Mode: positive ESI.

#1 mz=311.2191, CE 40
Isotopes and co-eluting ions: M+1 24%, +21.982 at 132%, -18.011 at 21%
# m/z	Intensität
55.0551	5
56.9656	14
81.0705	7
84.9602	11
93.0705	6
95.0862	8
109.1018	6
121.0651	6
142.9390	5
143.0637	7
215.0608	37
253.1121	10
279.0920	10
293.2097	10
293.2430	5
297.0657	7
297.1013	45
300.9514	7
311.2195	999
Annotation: Precursor loses H2O to 293.2097. Small ions: 109.1018 C8H13+, 95.0862 C7H11+, 93.0705 C7H9+, 81.0705 C6H9+, 55.0551 C4H7+. No confident formula. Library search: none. RT 6.4 min.

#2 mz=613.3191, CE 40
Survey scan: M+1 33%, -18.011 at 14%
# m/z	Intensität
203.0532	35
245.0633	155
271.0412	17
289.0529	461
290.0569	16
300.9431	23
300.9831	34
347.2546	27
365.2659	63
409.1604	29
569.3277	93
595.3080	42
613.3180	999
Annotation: Tentative composition C29H50NaO12+. Confidence 0.57. RT 6.4 min.
Peak formulas, by exact mass: 613.3180: precursor | 365.2659: C20H38NaO4+ | 289.0529: C9H14NaO9+ | 245.0633: C8H14NaO7+ | 203.0532: C6H12NaO6+

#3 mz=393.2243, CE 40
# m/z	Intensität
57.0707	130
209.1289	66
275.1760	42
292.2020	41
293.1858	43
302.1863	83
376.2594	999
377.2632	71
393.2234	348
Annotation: Tentative composition C20H34NaO6+. This scan alone may not settle the call. Much of the strong signal is not assigned to this ion. The spectrum may be mixed. RT 6.4 min.

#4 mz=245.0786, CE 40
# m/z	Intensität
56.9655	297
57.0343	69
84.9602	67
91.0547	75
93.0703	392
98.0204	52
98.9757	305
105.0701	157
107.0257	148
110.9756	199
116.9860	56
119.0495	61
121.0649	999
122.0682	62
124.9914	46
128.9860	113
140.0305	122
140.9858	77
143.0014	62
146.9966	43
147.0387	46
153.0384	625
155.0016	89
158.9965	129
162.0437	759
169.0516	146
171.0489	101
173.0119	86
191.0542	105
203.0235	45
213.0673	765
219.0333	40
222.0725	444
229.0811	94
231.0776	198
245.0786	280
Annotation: Small ions: 121.0649 C8H9O+, 105.0701 C8H9+, 93.0703 C7H9+, 91.0547 C7H7+, 57.0343 C3H5O+. No confident formula. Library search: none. The spectrum may be mixed. RT 6.4 min.

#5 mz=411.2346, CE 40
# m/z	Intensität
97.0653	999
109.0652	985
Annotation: Tentative composition C20H36NaO7+. Another ion of the same compound would help confirm this. Confidence 0.65. The spectrum may be mixed. RT 6.4 min.
Peak formulas, by exact mass: 109.0652: C7H9O+ | 97.0653: C6H9O+

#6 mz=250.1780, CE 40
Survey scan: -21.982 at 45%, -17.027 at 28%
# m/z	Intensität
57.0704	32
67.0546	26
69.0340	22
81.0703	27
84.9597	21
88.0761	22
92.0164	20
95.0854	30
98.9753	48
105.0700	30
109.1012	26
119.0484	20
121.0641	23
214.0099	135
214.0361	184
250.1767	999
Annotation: Small ions: 109.1012 C8H13+, 95.0854 C7H11+, 88.0761 C4H10NO+, 81.0703 C6H9+, 69.0340 C4H5O+, 67.0546 C5H7+, 57.0704 C4H9+. No confident formula. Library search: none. RT 6.4 min.

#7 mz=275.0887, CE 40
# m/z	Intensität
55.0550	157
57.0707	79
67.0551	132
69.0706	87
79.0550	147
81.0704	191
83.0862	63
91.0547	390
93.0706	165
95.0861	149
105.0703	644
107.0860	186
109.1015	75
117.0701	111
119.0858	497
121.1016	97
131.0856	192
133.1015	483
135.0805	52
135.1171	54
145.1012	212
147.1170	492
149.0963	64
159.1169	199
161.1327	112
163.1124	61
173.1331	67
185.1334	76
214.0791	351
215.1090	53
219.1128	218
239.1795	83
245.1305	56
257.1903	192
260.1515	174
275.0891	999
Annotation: C13H16NaO5+; most likely C13H16O5 as [M+Na]+. No structure assigned. Confidence 0.74. The spectrum may be mixed. RT 6.4 min.
Peak formulas, by exact mass: 275.0891: precursor | 163.1124: C11H15O+ | 149.0963: C10H13O+ | 147.1170: C11H15+ | 145.1012: C11H13+ | 135.1171: C10H15+ | 135.0805: C9H11O+ | 133.1015: C10H13+ | 131.0856: C10H11+ | 121.1016: C9H13+ | 119.0858: C9H11+ | 117.0701: C9H9+ | 109.1015: C8H13+ | 107.0860: C8H11+ | 105.0703: C8H9+ | 95.0861: C7H11+ | 93.0706: C7H9+ | 91.0547: C7H7+ | 83.0862: C6H11+ | 81.0704: C6H9+ | 79.0550: C6H7+ | 69.0706: C5H9+ | 67.0551: C5H7+ | 57.0707: C4H9+ | 55.0550: C4H7+

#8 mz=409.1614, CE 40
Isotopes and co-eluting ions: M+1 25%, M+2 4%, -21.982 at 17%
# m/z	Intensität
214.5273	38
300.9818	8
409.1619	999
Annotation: Tentative composition C22H26NaO6+. Another ion of the same compound would help confirm this. RT 6.4 min.

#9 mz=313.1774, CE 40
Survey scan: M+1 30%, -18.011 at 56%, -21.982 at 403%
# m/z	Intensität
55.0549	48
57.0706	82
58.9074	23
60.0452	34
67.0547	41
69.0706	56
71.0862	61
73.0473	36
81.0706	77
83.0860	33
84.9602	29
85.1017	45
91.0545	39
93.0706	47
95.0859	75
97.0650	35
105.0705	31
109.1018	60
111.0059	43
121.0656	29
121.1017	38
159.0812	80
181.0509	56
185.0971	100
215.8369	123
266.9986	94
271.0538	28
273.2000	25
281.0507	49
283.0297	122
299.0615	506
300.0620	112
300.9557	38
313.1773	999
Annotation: Ion formula C18H26NaO3+; adduct and structure open. Another ion of the same compound would help confirm this. RT 6.4 min.

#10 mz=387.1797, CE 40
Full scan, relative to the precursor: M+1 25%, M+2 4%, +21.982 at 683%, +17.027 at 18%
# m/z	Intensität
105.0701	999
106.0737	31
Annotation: Tentatively Cc1ccc(C2OC3COC(c4ccc(C)cc4)OC3C(C(O)CO)O2)cc1 (C22H26O6, [M+H]+). Confidence 0.59. RT 6.4 min.
Peak formulas, by exact mass: 105.0701: C8H9+
Ranked candidates for C22H26O6 [M+H]+: Cc1ccc(C2OC3COC(c4ccc(C)cc4)OC3C(C(O)CO)O2)cc1 0.59 | none of these 0.41

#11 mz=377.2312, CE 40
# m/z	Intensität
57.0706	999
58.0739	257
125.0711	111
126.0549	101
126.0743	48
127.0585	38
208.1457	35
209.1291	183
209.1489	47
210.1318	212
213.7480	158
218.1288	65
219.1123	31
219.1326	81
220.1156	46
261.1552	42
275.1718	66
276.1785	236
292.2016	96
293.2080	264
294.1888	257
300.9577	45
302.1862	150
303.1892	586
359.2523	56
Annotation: Tentative composition C20H34NaO5+. This scan alone may not settle the call. The spectrum may be mixed. RT 6.4 min.

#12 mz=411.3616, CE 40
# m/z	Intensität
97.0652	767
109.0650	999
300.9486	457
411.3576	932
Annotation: Tentative composition C29H47O+. Confidence 0.54. The spectrum may be mixed. RT 6.4 min.
Peak formulas, by exact mass: 109.0650: C7H9O+ | 97.0652: C6H9O+
Ranked candidates for C29H46O [M+H]+: Stigmasta-4,22-dien-3-one, CCC(C=CC(C)C1CCC2C3CCC4=CC(=O)CCC4(C)C3CCC12C)C(C)C 0.28 | CCC(=CCC(C)C)C(C)C1CCC2C3CCC4=CC(=O)CCC4(C)C3CCC12C 0.03 | C=C(CCC(C)C1CCC2C3CCC4=CC(=O)CCC4(C)C3CCC12C)C(C)(C)C 0.03 | none of these 0.66

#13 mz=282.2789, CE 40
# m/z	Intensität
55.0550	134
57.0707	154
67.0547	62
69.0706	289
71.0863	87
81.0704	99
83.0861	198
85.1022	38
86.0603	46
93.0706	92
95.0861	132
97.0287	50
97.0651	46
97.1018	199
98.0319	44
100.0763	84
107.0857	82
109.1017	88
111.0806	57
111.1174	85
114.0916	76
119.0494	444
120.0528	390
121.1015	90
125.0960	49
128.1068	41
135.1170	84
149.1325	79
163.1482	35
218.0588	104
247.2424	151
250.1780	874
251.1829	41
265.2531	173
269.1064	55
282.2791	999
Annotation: Ion formula C18H36NO+; adduct and structure open. The spectrum may be mixed. RT 6.4 min.

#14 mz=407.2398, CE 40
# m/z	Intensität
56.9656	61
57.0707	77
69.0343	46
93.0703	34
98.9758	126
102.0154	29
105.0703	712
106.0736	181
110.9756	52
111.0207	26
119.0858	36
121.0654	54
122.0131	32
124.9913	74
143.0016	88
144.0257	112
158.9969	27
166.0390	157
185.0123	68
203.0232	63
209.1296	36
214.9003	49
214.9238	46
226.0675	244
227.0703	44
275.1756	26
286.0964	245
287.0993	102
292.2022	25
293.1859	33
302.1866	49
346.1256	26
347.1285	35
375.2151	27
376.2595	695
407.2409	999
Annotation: Tentative composition C21H36NaO6+. This scan alone may not settle the call. The spectrum may be mixed. RT 6.4 min.

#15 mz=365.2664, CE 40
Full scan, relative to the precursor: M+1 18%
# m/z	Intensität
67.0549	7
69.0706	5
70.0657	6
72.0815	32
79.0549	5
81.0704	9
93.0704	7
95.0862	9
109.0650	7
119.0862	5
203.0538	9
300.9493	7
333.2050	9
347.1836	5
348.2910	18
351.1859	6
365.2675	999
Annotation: Small ions: 119.0862 C9H11+, 109.0650 C7H9O+, 95.0862 C7H11+, 93.0704 C7H9+, 81.0704 C6H9+, 79.0549 C6H7+, 72.0815 C4H10N+, 70.0657 C4H8N+, 69.0706 C5H9+, 67.0549 C5H7+. Possible markers: 70.0657 (proline immonium). No confident formula. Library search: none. RT 6.4 min.

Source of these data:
Source: Triticum aestivum
MS platform: Thermo Q Exactive HF-X Orbitrap
Method: positive polarity, C18
Strain: Zhengmai 7698
Extract: 80% methanol
Material: grain
This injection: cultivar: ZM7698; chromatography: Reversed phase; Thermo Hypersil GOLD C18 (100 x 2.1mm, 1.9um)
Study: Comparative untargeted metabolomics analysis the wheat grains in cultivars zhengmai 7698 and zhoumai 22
